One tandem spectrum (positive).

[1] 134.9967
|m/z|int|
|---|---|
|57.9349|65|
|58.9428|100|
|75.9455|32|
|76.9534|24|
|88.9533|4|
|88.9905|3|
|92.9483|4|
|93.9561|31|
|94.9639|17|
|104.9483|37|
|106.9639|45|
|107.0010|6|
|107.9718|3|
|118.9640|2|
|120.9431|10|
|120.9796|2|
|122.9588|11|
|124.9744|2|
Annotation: Reads as inorganic or metal-containing ion. Estimated probability 0.80. RT 2014 s.

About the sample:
Species: Mus musculus
MS platform: Orbitrap ID-X
Preparation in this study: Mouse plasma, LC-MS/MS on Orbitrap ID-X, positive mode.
Sample metadata: treatment: Daboia russelii venom; material: plasma; method: positive mode, Orbitrap ID-X; time: 1 h
Dataset: Snake Metabolomics bothrops Daboia
